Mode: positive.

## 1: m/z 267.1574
<81.0701, 193> C6H9+
<91.0542, 113> C7H7+
<93.0698, 121> C7H9+
<95.0854, 233> C7H11+
<107.0857, 107> C8H11+
<109.0648, 252> C7H9O+
<109.1013, 114> C8H13+
<119.0854, 193> C9H11+
<121.1010, 109>
<123.0805, 130>
<133.1009, 170>
<137.0597, 102> C8H9O2+
<147.1169, 105> C11H15+
<203.1793, 118>
<221.1909, 142>
<239.2009, 479>
<249.1852, 126>
<267.1564, 999> precursor
Which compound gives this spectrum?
Ion formula probably C13H24NaO4+. Class: Fatty Acyls. This ion alone may not settle the call. (p = 0.88). Retention time: 5.7 min.

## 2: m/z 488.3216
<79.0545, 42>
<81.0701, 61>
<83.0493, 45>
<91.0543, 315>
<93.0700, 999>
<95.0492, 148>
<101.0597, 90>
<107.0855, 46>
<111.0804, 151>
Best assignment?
Formula candidates: C25H46NO8+ (score 0.78, explains 94%). Assuming C25H46NO8+: peaks explained: 111.0804 C7H11O+, 107.0855 C8H11+, 101.0597 C5H9O2+, 95.0492 C6H7O+, 93.0700 C7H9+, 91.0543 C7H7+, 83.0493 C5H7O+, 81.0701 C6H9+, 79.0545 C6H7+. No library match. Retention time: 5.7 min.

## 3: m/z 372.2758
<81.0699, 80> C6H9+
<85.0648, 82> C5H9O+
<91.0542, 254> C7H7+
<93.0700, 999> C7H9+
<95.0857, 103> C7H11+
<97.0646, 92> C6H9O+
<107.0858, 130> C8H11+
<111.0802, 122> C7H11O+
<125.0959, 124>
<143.1065, 176> C8H15O2+
<151.1127, 77> C10H15O+
<159.8326, 63>
<309.2067, 81> C18H29O4+ (C2H9NO lost)
Identity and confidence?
Ion formula probably C20H38NO5+. This scan alone may not settle the call. (p = 0.71). Retention time: 5.7 min.

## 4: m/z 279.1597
<79.0545, 209> C6H7+
<81.0701, 937> C6H9+
<93.0700, 629> C7H9+
<95.0856, 999> C7H11+
<105.0699, 186> C8H9+
<107.0856, 503> C8H11+
<109.0649, 416> C7H9O+
<109.1014, 504> C8H13+
<119.0855, 199> C9H11+
<121.1010, 356>
<123.1167, 260> C9H15+
<127.1118, 189> C8H15O+
<133.1010, 249>
<135.1168, 334> C10H15+
<145.1015, 212> C11H13+
<147.1168, 198> C11H15+
<149.0964, 201> C10H13O+
<151.1115, 235> C10H15O+
What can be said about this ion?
Likely formula C16H22O4 ([M+H]+, ion C16H23O4+). (p = 0.84). Retention time: 5.7 min.

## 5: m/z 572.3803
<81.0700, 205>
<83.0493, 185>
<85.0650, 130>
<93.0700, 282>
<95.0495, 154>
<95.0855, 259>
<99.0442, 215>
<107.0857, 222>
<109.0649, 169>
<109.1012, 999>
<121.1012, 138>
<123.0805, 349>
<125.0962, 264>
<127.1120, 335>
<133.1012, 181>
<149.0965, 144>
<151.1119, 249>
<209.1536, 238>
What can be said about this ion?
Formula candidates: C30H54NO9+ (score 0.77, explains 100%). Assuming C30H54NO9+: assigned ions: 209.1536 C13H21O2+, 151.1119 C10H15O+, 149.0965 C10H13O+, 127.1120 C8H15O+, 109.1012 C8H13+, 109.0649 C7H9O+, 107.0857 C8H11+, 99.0442 C5H7O2+, 95.0855 C7H11+, 95.0495 C6H7O+, 93.0700 C7H9+, 85.0650 C5H9O+, 83.0493 C5H7O+, 81.0700 C6H9+. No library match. Retention time: 5.7 min.

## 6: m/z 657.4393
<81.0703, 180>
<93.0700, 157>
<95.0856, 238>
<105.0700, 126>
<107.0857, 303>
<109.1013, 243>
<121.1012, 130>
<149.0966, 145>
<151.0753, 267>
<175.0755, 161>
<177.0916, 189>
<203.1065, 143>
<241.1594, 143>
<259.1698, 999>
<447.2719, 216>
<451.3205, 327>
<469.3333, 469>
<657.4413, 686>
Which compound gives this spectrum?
Low-mass fragments fit 149.0966 C10H13O+, 109.1013 C8H13+, 107.0857 C8H11+, 105.0700 C8H9+, 95.0856 C7H11+, 93.0700 C7H9+, 81.0703 C6H9+. No confident formula. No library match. Retention time: 5.7 min.

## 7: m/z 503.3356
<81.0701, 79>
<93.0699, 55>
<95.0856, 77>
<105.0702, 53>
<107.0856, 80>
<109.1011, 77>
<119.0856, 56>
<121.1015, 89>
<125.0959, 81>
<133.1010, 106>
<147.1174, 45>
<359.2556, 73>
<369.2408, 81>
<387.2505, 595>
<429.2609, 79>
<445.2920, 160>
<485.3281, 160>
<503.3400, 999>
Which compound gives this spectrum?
Ion formula probably C30H47O6+. This scan alone may not settle the call. Retention time: 5.7 min.

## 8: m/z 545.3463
<107.0856, 111> C8H11+
<109.1013, 111> C8H13+
<119.0857, 135> C9H11+
<121.1014, 109>
<123.1170, 104> C9H15+
<125.0962, 134>
<133.1011, 136>
<145.1007, 124> C11H13+
<159.1170, 194> C12H15+
<165.0910, 106> C10H13O2+
<187.1120, 106> C13H15O+
<187.1482, 185> C14H19+
<189.1274, 127> C13H17O+
<205.1227, 153> C13H17O2+
<219.1375, 120> C14H19O2+
<485.3282, 121> C30H45O5+ (H5NaO2 lost)
<527.3371, 255>
<545.3462, 999> precursor
Which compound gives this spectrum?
Likely formula C30H50O7 ([M+Na]+, ion C30H50NaO7+). (p = 0.91). Retention time: 5.8 min.

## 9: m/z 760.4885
<83.0857, 129> C6H11+
<97.1012, 438> C7H13+
<107.0855, 152> C8H11+
<109.1013, 127> C8H13+
<125.0961, 642>
<171.1014, 125> C9H15O3+
<189.1122, 514> C9H17O4+
<193.1225, 302> C12H17O2+
<227.1279, 999> C12H19O4+
<245.1386, 121> C12H21O5+
<275.2011, 291> C18H27O2+
<293.2112, 385> C18H29O3+
<397.2222, 250> C21H33O7+
<399.2392, 136> C21H35O7+
<415.2340, 426> C21H35O8+
<437.2511, 189>
<455.2621, 134>
<537.3427, 152> C30H49O8+
Annotation?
Likely formula C39H66O13 ([M+NH4]+, ion C39H70NO13+). (p = 0.87). Retention time: 5.8 min.

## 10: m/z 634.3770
<83.0858, 539> C6H11+
<97.1012, 598> C7H13+
<111.0804, 348> C7H11O+
<125.0961, 882>
<139.0755, 208> C8H11O2+
<153.0911, 245> C9H13O2+
<157.0860, 235> C8H13O3+
<175.0968, 354> C8H15O4+
<189.1122, 558> C9H17O4+
<213.1126, 654> C11H17O4+
<217.1437, 208> C11H21O4+
<227.1280, 999> C12H19O4+
<245.1385, 210> C12H21O5+
<383.2066, 441> C20H31O7+
<401.2180, 295> C20H33O8+
<429.2466, 281>
<443.2632, 306> C23H39O8+
<599.3425, 417> C31H51O11+ (H2O + NH3 lost)
Which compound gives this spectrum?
Likely formula C31H52O12 ([M+NH4]+, ion C31H56NO12+). (p = 0.88). Retention time: 5.8 min.

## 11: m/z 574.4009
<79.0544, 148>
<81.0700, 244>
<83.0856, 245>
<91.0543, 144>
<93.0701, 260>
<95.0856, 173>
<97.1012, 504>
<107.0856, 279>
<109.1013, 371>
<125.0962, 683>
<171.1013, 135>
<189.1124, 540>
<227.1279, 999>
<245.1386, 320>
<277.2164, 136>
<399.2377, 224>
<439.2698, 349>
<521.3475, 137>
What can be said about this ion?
Low-mass fragments fit 109.1013 C8H13+, 107.0856 C8H11+, 97.1012 C7H13+, 95.0856 C7H11+, 93.0701 C7H9+, 91.0543 C7H7+, 83.0856 C6H11+, 81.0700 C6H9+, 79.0544 C6H7+. No confident formula. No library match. Retention time: 5.8 min.

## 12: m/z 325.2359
<79.0542, 135> C6H7+
<81.0701, 376> C6H9+
<83.0857, 158> C6H11+
<93.0699, 171> C7H9+
<95.0857, 447> C7H11+
<97.1013, 111> C7H13+
<99.0804, 184> C6H11O+
<107.0857, 135> C8H11+
<109.1012, 256> C8H13+
<121.1012, 234>
<133.1014, 104>
<135.1169, 136> C10H15+
<151.1117, 120> C10H15O+
<156.9895, 203>
<279.1958, 727> C17H27O3+ (C2H6O lost)
<289.2525, 160>
<307.2637, 303>
<325.2357, 999> precursor
Identity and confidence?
A weak lead: FA 17:3;O2 ethyl ester, C19H32O4, [M+H]+. (p = 0.56). Retention time: 5.8 min.

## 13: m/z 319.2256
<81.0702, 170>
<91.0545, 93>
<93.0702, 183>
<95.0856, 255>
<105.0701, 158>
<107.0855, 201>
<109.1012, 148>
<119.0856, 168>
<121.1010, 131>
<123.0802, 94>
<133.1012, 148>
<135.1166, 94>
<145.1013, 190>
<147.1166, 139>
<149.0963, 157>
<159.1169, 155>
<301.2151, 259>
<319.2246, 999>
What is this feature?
Precursor loses H2O to 301.2151. Low-mass fragments fit 159.1169 C12H15+, 149.0963 C10H13O+, 147.1166 C11H15+, 145.1013 C11H13+, 135.1166 C10H15+, 119.0856 C9H11+, 109.1012 C8H13+, 107.0855 C8H11+, 105.0701 C8H9+, 95.0856 C7H11+, 93.0702 C7H9+, 91.0545 C7H7+, 81.0702 C6H9+. Formula candidates: C18H32NaO3+ (score 0.09, explains 92%). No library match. Retention time: 5.9 min.

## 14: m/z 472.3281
<81.0702, 145> C6H9+
<83.0494, 72> C5H7O+
<83.0856, 95> C6H11+
<85.0647, 109> C5H9O+
<91.0542, 382> C7H7+
<93.0700, 999> C7H9+
<95.0492, 190> C6H7O+
<95.0857, 100> C7H11+
<105.0699, 62> C8H9+
<107.0854, 212> C8H11+
<109.1014, 75> C8H13+
<111.0803, 149> C7H11O+
<121.1009, 67>
<125.0963, 216>
<143.1068, 202> C8H15O2+
<151.1124, 71> C10H15O+
<262.9222, 62>
<454.3427, 110>
What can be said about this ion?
Ion formula probably C25H46NO7+. (p = 0.62). Retention time: 5.9 min.

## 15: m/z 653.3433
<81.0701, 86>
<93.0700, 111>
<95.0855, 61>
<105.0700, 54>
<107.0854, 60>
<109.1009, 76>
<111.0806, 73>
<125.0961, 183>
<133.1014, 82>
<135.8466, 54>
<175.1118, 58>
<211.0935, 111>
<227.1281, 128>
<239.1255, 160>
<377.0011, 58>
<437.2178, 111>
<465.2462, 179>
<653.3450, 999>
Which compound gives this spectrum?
Low-mass fragments fit 111.0806 C7H11O+, 109.1009 C8H13+, 107.0854 C8H11+, 105.0700 C8H9+, 95.0855 C7H11+, 93.0700 C7H9+, 81.0701 C6H9+. No confident formula. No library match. Retention time: 6.0 min.

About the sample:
Study organism: Homo sapiens
Mass spectrometer: Q Exactive
Preparation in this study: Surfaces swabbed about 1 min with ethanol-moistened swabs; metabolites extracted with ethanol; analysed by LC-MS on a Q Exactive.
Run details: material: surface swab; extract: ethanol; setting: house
Data set: Homechem LCMS data
